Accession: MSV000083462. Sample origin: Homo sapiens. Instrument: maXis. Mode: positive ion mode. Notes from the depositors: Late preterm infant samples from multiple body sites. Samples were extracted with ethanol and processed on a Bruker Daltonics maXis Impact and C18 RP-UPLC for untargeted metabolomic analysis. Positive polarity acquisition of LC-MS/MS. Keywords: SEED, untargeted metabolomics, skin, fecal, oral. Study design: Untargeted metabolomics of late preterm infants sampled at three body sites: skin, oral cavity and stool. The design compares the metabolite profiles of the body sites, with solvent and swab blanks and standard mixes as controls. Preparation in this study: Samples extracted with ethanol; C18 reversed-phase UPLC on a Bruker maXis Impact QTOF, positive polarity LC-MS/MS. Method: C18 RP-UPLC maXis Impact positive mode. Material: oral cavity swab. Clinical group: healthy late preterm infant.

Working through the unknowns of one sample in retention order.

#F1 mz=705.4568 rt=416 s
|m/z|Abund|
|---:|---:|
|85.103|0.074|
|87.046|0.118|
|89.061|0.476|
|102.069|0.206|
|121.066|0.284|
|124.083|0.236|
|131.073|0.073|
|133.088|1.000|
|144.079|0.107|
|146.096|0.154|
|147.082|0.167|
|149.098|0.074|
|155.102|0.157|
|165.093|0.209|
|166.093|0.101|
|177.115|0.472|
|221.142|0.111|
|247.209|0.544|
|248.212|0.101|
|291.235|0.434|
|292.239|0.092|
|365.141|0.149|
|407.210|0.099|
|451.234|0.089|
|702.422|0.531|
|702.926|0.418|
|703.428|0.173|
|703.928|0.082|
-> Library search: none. No formula scored well. Fragments with one fitting formula: 89.061 C4H9O2+, 87.046 C4H7O2+, 85.103 C6H13+. Often a marker: 89.061 (polyethylene glycol unit); isomers are possible.

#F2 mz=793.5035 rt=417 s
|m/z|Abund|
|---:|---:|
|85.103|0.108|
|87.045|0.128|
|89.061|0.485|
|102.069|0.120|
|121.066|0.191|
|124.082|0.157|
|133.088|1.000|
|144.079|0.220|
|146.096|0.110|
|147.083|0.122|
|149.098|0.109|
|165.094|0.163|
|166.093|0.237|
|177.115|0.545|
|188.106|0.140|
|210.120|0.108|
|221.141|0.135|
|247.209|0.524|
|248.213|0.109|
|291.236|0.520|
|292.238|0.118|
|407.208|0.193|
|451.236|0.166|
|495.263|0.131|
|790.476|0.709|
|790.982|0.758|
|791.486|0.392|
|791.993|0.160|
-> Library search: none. No formula scored well. Fragments with one fitting formula: 89.061 C4H9O2+, 87.045 C4H7O2+, 85.103 C6H13+. Often a marker: 89.061 (polyethylene glycol unit); isomers are possible.

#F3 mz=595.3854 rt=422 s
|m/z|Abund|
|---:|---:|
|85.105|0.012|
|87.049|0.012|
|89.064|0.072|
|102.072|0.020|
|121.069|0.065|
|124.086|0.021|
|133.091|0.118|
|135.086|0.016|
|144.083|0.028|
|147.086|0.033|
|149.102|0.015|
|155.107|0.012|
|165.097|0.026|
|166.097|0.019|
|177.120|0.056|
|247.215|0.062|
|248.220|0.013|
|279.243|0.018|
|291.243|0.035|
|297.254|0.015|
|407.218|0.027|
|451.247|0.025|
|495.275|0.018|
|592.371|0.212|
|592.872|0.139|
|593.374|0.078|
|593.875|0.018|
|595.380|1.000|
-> Best ion formula, uncertain: C31H56NaO9+. A better scan would help confirm this.

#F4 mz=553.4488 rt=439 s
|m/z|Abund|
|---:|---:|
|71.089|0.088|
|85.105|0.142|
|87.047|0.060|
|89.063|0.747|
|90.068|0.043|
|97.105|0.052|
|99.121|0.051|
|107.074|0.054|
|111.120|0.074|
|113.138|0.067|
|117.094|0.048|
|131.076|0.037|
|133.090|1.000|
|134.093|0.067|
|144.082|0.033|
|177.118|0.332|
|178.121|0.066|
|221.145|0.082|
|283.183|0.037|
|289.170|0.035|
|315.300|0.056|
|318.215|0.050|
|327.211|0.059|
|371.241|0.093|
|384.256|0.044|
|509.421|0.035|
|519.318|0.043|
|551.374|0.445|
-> Best ion formula, uncertain: C28H61N2O8+. Another ion of the same compound would help confirm this.

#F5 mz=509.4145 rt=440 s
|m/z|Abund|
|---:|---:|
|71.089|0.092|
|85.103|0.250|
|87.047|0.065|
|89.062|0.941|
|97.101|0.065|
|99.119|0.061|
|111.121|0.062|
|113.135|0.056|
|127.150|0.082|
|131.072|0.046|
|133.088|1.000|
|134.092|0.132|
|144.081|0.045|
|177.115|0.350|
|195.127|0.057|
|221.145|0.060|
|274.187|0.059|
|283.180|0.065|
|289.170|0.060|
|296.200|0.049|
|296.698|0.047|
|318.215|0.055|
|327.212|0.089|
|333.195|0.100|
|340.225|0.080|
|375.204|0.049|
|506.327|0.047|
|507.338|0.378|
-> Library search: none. No formula scored well. Fragments with one fitting formula: 127.150 C9H19+, 97.101 C7H13+, 85.103 C6H13+.

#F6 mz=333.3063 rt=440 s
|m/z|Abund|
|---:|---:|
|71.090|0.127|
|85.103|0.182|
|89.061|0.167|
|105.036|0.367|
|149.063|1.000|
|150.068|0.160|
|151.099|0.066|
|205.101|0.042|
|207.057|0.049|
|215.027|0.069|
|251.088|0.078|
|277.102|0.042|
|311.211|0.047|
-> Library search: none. No formula scored well. Fragments with one fitting formula: 89.061 C4H9O2+, 85.103 C6H13+. Often a marker: 89.061 (polyethylene glycol unit); isomers are possible.

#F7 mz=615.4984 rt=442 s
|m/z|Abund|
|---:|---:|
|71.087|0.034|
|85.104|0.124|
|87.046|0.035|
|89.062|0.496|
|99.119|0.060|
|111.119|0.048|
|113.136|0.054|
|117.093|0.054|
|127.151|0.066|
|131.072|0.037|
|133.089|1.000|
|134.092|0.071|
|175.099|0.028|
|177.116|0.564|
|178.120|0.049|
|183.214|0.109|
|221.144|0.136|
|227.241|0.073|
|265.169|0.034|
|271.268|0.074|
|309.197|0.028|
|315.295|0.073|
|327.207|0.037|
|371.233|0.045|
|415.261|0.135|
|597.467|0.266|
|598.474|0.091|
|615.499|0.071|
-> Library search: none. Formula candidates: C34H67N2O7+, score 0.19. Fragments with one fitting formula: 89.062 C4H9O2+. Often a marker: 89.062 (polyethylene glycol unit); isomers are possible.

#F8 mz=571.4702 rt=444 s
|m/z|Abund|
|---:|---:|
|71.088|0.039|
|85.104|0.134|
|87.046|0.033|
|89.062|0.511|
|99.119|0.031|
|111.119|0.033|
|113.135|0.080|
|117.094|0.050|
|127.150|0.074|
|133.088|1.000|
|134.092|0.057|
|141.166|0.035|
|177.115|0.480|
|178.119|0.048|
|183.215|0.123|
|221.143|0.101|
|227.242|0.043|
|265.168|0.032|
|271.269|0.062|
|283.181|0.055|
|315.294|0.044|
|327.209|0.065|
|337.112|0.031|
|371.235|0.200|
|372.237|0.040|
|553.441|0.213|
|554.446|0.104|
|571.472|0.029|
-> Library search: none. No formula scored well. Fragments with one fitting formula: 127.150 C9H19+, 113.135 C8H17+, 89.062 C4H9O2+. Often a marker: 89.062 (polyethylene glycol unit); isomers are possible.

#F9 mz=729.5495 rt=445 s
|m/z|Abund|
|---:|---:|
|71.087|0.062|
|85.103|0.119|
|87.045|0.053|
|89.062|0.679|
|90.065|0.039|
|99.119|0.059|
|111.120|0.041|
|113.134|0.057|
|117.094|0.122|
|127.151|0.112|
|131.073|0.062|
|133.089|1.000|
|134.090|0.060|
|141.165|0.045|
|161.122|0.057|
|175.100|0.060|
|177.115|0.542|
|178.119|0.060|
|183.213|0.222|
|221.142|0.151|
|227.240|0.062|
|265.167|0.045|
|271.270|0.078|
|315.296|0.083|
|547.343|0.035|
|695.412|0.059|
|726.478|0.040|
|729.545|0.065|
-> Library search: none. No formula scored well. Fragments with one fitting formula: 113.134 C8H17+, 89.062 C4H9O2+, 87.045 C4H7O2+, 85.103 C6H13+, 71.087 C5H11+. Often a marker: 89.062 (polyethylene glycol unit); isomers are possible.

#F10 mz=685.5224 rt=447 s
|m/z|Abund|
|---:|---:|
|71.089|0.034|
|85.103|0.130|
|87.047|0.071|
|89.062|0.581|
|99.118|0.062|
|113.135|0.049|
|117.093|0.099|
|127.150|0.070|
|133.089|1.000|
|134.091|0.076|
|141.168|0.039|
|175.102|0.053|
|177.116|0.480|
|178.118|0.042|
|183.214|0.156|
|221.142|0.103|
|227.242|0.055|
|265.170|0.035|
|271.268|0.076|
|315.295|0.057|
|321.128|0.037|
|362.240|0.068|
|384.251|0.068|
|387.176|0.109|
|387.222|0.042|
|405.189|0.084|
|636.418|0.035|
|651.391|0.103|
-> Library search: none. No formula scored well. Fragments with one fitting formula: 127.150 C9H19+, 99.118 C7H15+, 85.103 C6H13+.

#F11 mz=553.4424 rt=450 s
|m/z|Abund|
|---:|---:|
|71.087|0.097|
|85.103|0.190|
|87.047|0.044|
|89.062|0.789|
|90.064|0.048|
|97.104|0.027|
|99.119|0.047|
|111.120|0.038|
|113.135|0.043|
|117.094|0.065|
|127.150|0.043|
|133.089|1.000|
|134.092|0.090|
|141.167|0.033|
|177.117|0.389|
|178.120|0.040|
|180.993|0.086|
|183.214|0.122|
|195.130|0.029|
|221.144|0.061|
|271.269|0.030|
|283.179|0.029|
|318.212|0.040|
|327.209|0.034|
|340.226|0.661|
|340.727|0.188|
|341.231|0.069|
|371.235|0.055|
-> Best ion formula, uncertain: C28H61N2O8+. Another ion of the same compound would help confirm this. Much of the strong signal is not assigned to this ion.

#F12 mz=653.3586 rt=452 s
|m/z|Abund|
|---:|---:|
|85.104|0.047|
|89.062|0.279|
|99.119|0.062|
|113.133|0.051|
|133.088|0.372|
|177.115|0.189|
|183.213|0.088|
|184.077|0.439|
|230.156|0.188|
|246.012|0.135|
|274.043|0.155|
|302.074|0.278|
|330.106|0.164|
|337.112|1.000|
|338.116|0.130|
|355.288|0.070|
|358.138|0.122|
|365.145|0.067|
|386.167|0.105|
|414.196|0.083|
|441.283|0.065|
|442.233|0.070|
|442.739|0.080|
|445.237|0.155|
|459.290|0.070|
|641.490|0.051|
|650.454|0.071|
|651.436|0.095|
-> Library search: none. No formula scored well. Fragments with one fitting formula: 113.133 C8H17+, 99.119 C7H15+.

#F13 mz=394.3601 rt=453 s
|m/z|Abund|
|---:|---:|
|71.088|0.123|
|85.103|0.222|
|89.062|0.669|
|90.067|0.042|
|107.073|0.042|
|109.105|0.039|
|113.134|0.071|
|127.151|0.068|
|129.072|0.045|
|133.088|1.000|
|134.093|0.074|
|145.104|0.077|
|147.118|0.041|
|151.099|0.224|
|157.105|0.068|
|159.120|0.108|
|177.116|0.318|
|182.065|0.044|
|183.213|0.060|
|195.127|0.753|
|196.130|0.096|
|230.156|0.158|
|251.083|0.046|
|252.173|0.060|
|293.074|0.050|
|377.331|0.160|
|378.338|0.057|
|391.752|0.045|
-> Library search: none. No formula scored well. Fragments with one fitting formula: 113.134 C8H17+, 89.062 C4H9O2+, 85.103 C6H13+. Often a marker: 89.062 (polyethylene glycol unit); isomers are possible.

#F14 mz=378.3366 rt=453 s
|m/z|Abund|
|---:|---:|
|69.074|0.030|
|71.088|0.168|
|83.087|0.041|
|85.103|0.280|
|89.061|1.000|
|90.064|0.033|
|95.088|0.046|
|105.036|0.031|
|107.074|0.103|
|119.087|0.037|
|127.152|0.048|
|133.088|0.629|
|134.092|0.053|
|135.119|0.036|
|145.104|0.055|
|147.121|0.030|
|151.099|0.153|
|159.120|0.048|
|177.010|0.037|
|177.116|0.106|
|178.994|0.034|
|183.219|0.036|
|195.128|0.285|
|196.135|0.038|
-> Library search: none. No formula scored well. Fragments with one fitting formula: 89.061 C4H9O2+, 85.103 C6H13+. Often a marker: 89.061 (polyethylene glycol unit); isomers are possible.

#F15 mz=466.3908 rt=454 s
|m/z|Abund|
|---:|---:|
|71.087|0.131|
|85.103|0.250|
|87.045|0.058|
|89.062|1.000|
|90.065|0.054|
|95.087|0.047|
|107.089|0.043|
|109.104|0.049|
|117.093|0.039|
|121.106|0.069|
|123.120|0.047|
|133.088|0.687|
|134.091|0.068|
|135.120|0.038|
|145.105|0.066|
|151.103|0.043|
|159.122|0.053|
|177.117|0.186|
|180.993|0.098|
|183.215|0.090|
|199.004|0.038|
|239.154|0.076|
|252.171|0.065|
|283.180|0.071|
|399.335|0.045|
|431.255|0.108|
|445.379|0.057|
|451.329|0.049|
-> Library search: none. No formula scored well. Fragments with one fitting formula: 89.062 C4H9O2+, 87.045 C4H7O2+, 85.103 C6H13+, 71.087 C5H11+. Often a marker: 89.062 (polyethylene glycol unit); isomers are possible.

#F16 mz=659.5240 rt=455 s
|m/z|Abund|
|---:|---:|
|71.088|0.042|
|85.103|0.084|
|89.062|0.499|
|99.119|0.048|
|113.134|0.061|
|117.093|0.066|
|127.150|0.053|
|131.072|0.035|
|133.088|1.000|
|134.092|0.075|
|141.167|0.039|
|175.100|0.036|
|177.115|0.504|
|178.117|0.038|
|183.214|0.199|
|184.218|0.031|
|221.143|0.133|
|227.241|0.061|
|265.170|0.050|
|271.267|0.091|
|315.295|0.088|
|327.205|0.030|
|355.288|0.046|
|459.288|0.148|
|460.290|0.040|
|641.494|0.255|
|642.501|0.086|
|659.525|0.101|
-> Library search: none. Formula candidates: C36H71N2O8+, score 0.14. Fragments with one fitting formula: 127.150 C9H19+, 117.093 C6H13O2+, 113.134 C8H17+, 89.062 C4H9O2+, 85.103 C6H13+. Often a marker: 89.062 (polyethylene glycol unit); isomers are possible.

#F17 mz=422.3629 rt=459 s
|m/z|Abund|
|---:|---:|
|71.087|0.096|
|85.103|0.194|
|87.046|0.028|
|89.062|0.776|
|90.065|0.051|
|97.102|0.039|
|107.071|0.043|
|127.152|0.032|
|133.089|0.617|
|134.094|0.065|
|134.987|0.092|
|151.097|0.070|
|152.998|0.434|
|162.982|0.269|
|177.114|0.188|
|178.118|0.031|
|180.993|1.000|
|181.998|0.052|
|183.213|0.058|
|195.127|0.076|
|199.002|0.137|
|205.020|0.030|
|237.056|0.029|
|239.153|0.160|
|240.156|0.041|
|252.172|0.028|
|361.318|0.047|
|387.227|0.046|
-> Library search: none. No formula scored well. Fragments with one fitting formula: 89.062 C4H9O2+, 85.103 C6H13+, 71.087 C5H11+. Often a marker: 89.062 (polyethylene glycol unit); isomers are possible.

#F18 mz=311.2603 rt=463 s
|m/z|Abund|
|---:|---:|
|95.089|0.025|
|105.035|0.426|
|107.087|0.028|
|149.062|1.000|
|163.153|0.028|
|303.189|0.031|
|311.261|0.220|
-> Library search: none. Formula candidates: C19H35O3+, score 0.47.

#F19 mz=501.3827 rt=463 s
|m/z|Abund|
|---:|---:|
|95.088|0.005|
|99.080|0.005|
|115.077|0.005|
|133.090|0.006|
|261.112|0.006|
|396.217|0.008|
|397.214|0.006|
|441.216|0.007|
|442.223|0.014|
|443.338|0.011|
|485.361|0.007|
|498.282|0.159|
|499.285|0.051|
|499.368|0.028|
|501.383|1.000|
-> Best ion formula, uncertain: C26H54NaO7+. Another ion of the same compound would help confirm this.
